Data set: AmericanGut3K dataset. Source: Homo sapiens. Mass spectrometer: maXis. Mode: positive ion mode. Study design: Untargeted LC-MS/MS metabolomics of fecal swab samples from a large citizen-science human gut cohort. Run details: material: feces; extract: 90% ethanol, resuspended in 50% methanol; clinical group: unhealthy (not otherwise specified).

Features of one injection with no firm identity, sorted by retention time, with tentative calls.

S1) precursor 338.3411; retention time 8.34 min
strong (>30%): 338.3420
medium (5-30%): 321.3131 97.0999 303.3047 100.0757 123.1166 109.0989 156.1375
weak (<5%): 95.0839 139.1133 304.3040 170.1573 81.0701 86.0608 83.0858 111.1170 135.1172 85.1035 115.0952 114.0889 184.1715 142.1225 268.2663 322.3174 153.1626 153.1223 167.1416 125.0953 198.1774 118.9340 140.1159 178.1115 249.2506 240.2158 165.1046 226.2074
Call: Probably FA 22:1 amide, C22H43NO, as [M+H]+.

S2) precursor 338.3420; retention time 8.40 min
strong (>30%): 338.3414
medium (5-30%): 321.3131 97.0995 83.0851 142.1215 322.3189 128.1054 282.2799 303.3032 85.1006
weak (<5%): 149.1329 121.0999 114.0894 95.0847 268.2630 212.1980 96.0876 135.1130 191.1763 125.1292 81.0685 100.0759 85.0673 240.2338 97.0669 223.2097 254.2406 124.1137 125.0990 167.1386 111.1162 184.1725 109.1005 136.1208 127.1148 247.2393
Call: A weak lead: FA 22:1 amide, C22H43NO, [M+H]+.

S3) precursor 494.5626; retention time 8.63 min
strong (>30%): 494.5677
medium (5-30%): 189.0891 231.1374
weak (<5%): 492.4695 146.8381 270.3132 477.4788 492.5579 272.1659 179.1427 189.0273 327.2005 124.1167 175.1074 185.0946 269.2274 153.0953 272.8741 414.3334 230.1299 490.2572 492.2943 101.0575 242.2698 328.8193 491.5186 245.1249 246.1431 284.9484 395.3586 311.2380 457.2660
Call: Tentative composition C34H72N+. A better scan would help confirm this.

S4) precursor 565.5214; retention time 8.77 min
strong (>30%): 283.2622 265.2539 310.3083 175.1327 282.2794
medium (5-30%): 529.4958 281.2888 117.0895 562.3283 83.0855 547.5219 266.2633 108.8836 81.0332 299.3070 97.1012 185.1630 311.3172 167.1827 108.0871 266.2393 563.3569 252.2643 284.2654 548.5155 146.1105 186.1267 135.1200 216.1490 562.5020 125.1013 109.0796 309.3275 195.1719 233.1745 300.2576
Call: Composition C36H69O4+; not identified further. A better scan would help confirm this.

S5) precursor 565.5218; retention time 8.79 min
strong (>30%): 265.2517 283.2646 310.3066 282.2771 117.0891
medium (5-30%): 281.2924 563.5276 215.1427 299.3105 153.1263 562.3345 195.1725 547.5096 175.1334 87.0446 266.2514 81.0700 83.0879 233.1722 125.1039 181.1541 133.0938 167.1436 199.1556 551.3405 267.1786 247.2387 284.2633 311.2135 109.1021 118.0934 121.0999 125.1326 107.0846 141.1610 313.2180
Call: Tentative composition C36H69O4+.

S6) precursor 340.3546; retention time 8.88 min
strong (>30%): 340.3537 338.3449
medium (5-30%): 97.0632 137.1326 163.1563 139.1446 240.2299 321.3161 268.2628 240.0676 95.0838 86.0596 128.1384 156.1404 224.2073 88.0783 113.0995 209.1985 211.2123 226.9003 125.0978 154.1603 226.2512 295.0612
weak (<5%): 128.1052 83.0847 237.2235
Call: Low-mass fragments fit 137.1326 C10H17+, 86.0596 C4H8NO+, 83.0847 C6H11+. No formula scored well. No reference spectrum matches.

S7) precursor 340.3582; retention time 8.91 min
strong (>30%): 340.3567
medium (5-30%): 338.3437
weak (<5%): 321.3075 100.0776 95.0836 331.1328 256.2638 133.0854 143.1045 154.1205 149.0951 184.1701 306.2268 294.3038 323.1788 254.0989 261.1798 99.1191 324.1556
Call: Composition C22H46NO+; not identified further. A better scan would help confirm this.

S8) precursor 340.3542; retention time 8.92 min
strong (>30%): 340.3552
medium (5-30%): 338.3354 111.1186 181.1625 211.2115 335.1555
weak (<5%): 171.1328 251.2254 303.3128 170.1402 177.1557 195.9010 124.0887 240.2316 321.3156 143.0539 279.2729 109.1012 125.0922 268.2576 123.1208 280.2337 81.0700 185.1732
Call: Low-mass fragments fit 109.1012 C8H13+, 81.0700 C6H9+. No formula scored well. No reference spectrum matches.

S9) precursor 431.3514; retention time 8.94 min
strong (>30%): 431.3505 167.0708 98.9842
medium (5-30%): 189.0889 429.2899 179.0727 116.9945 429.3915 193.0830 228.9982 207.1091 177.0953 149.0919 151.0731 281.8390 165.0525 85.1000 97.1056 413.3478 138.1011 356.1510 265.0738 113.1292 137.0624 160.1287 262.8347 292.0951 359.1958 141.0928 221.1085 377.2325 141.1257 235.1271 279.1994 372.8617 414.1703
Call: Composition C28H47O3+; not identified further. Some main peaks are unassigned, so the spectrum may be mixed.

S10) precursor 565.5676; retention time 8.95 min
strong (>30%): 565.5677 [C36H73N2O2+ precursor] 310.3123 282.2798 [C18H36NO+] 265.2510 [C18H33O+] 283.2621 [C18H35O2+] 117.0906 [C6H13O2+]
medium (5-30%): 175.1309 327.3408 266.2529 299.3055 [C18H39N2O+] 311.3106 309.3276 [C20H41N2+] 529.4966 281.2943 [C18H37N2+] 284.2717 83.0877 85.1027 146.1124 247.2412 [C18H31+] 312.3146 547.5034
weak (<5%): 121.1008 [C9H13+] 157.1208 153.1355 548.5128 248.2483 97.0997 233.1613 166.1206 300.3004 115.0721 135.1140 209.2245 282.2236 562.3231 467.2708
Call: Tentative composition C36H73N2O2+.
Ranked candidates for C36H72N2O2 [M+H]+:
- N-[2-(hexadecanoylamino)ethyl]octadecanamide, CCCCCCCCCCCCCCCCCC(=O)NCCNC(=O)CCCCCCCCCCCCCCC (29%)
- N-[4-(hexadecanoylamino)butyl]hexadecanamide, CCCCCCCCCCCCCCCC(=O)NCCCCNC(=O)CCCCCCCCCCCCCCC (9%)
- not listed (62%)

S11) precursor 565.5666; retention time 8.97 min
strong (>30%): 565.5651 [C36H73N2O2+ precursor] 310.3088 [C20H40NO+] 282.2771 [C18H36NO+] 283.2659 265.2505 [C18H33O+]
medium (5-30%): 311.3130 299.3041 [C18H39N2O+] 281.2954 [C18H37N2+] 327.3348 [C20H43N2O+] 175.1324 309.3266 [C20H41N2+] 117.0890 247.2401 [C18H31+] 300.3071 547.5109 233.1725
weak (<5%): 284.2813 266.2552 529.5020 548.5036 204.1535 99.0794 157.1229 248.2415 301.3102 108.0834 123.1146 328.3440 146.1098 121.0985 224.2483 167.1444 562.4901 153.1655 563.5314 563.3893
Call: Tentative composition C36H73N2O2+.
Ranked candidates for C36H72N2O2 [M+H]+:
- N-[2-(hexadecanoylamino)ethyl]octadecanamide, CCCCCCCCCCCCCCCCCC(=O)NCCNC(=O)CCCCCCCCCCCCCCC (29%)
- N-[4-(hexadecanoylamino)butyl]hexadecanamide, CCCCCCCCCCCCCCCC(=O)NCCCCNC(=O)CCCCCCCCCCCCCCC (16%)
- not listed (55%)

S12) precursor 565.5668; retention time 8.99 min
strong (>30%): 565.5668 [C36H73N2O2+ precursor] 310.3096 [C20H40NO+] 282.2787 [C18H36NO+]
medium (5-30%): 299.3045 [C18H39N2O+] 327.3362 [C20H43N2O+] 311.3116 283.2646 309.3258 [C20H41N2+] 281.2930 [C18H37N2+] 265.2503 [C18H33O+] 117.0908 [C6H13O2+] 175.1308
weak (<5%): 233.1732 328.3403 300.3087 99.0798 108.0874 146.1129 529.4985 548.5075 247.2428 562.3307 284.2821 139.1082 157.1163 266.2489 118.0958 291.2203 312.3214 87.0445 111.1176 81.0706 563.3701 298.2663 85.0992 121.1031
Call: [M+H]+ of C36H72N2O2; probably N-[2-(hexadecanoylamino)ethyl]octadecanamide, CCCCCCCCCCCCCCCCCC(=O)NCCNC(=O)CCCCCCCCCCCCCCC or a near isomer.
Ranked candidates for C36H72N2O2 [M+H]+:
- N-[2-(hexadecanoylamino)ethyl]octadecanamide, CCCCCCCCCCCCCCCCCC(=O)NCCNC(=O)CCCCCCCCCCCCCCC (71%)
- not listed (29%)

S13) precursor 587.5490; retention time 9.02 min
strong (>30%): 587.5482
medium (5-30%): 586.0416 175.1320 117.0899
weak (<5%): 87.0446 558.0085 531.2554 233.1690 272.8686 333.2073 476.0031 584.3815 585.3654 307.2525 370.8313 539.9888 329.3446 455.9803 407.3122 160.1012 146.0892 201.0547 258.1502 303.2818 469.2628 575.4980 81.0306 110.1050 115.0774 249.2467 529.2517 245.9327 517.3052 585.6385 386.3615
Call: Tentative composition C36H72N2NaO2+. This ion alone may not settle the call.

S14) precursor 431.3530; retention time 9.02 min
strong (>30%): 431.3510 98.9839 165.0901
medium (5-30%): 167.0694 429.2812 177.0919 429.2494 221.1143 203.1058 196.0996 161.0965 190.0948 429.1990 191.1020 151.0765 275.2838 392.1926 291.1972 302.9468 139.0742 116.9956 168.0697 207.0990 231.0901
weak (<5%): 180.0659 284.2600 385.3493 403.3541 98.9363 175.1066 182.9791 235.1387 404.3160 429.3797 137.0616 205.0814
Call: Tentative composition C28H47O3+. A better scan would help confirm this.

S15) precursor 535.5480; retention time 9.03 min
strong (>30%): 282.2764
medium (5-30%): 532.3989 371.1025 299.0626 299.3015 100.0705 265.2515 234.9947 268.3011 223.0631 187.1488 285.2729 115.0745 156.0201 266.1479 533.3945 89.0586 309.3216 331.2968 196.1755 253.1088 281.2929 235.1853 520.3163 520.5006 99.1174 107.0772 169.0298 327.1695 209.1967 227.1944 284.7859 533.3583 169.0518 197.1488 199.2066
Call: Low-mass fragments fit 99.1174 C7H15+, 89.0586 C4H9O2+. No formula scored well. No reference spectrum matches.
